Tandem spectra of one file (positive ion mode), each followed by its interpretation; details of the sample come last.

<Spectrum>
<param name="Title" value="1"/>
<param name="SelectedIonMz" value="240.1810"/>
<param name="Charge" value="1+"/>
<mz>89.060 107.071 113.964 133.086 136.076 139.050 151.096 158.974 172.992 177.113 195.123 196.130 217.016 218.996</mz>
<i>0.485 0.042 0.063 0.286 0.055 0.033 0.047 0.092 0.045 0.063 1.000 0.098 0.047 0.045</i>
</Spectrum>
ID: Precursor loses C2H7N to 195.123. RT = 0.5 min

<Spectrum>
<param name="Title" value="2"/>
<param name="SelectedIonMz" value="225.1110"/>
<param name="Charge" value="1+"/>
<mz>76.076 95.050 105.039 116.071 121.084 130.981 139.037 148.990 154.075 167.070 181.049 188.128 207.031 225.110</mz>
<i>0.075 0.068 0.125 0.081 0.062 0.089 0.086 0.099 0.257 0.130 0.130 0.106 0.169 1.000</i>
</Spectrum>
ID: By mass alone: 116.071 C5H10NO2+, 95.050 C6H7O+, 76.076 C3H10NO+. RT = 0.7 min

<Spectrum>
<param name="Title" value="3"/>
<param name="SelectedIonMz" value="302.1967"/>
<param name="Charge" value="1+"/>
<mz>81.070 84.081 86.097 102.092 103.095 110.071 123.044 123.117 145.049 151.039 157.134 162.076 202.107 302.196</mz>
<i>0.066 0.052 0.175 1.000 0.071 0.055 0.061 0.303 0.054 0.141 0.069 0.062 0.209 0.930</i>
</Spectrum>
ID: Ion formula probably C15H28NO5+. Confidence 0.66. RT = 0.6 min.
Peaks: 81.070: C6H9+ | 84.081: C5H10N+ | 86.097: C5H12N+ | 102.092: C5H12NO+ | 123.044: C7H7O2+ | 123.117: C9H15+ | 145.049: C6H9O4+ | 151.039: C8H7O3+ | 162.076: C6H12NO4+ | 202.107: C9H16NO4+ | 302.196: C15H28NO5+ precursor
Chance of each structure for C15H27NO5 [M+H]+: CC1(C)CC(O)CC(C)(C)N1CCOC(=O)CCC(=O)O (0.41) | CC1(C)CC(OC(=O)CCC(=O)O)CC(C)(C)N1CCO (0.08) | something else (0.51)

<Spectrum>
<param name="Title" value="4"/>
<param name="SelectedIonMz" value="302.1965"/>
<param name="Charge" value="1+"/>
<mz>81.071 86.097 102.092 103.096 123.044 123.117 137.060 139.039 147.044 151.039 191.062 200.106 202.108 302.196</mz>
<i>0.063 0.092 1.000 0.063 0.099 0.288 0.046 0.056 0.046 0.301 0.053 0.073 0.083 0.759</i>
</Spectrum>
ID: Tentatively CC1(C)CC(OC(=O)CCC(=O)O)CC(C)(C)N1CCO (C15H27NO5, [M+H]+). Confidence 0.70. RT = 0.7 min.
Peaks: 81.071: C6H9+ | 86.097: C5H12N+ | 102.092: C5H12NO+ | 123.044: C7H7O2+ | 123.117: C9H15+ | 137.060: C8H9O2+ | 139.039: C7H7O3+ | 147.044: C9H7O2+ | 151.039: C8H7O3+ | 202.108: C9H16NO4+ | 302.196: C15H28NO5+ precursor
Chance of each structure for C15H27NO5 [M+H]+: CC1(C)CC(OC(=O)CCC(=O)O)CC(C)(C)N1CCO (0.70) | something else (0.30)

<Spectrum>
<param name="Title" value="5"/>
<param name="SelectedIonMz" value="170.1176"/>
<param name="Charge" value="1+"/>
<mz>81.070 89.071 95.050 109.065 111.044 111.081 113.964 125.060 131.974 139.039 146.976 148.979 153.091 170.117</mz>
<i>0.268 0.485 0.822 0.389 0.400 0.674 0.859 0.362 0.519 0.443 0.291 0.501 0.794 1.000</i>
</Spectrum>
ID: Composition C9H16NO2+; not identified further. May be an in-source fragment. Confidence 1.00. RT = 0.7 min.
Peaks: 81.070: C6H9+ loss of C3H7NO2 | 95.050: C6H7O+ loss of C3H9NO | 109.065: C7H9O+ loss of C2H7NO | 111.044: C6H7O2+ loss of C3H9N | 111.081: C7H11O+ loss of C2H5NO | 125.060: C7H9O2+ loss of C2H7N | 153.091: C9H13O2+ loss of NH3 | 170.117: C9H16NO2+ precursor

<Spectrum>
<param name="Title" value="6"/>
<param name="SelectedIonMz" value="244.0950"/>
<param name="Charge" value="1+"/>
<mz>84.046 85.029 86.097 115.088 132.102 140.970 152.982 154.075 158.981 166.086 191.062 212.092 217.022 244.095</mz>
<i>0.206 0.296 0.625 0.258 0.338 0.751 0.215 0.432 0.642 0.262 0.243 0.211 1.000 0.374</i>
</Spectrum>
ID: Ion formula probably C9H19KNO4+. Another ion of the same compound would help confirm this. Some main peaks are unassigned, so the spectrum may be mixed. RT = 0.7 min

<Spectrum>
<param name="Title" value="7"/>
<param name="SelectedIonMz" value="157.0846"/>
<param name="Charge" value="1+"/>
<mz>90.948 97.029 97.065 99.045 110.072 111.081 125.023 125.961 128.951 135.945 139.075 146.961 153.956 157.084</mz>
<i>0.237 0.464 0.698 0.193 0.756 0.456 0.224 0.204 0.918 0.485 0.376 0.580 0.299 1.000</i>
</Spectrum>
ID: Precursor loses H2O to 139.075. By mass alone: 111.081 C7H11O+, 99.045 C5H7O2+, 97.065 C6H9O+, 97.029 C5H5O2+. RT = 0.5 min

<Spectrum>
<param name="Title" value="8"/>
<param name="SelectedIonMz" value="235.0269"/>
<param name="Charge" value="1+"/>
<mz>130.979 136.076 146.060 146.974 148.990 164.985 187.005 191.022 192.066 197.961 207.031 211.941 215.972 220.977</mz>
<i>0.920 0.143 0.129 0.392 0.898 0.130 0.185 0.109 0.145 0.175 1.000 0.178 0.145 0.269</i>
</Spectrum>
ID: Reads as iron adduct ion (FeC7H15O5+). Confidence 0.87. RT = 0.6 min

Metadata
Organism: Homo sapiens
Instrument: Q Exactive
Preparation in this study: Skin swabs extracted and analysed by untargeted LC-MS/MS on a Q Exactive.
Material: skin swab
Data set: MS Person Group 2
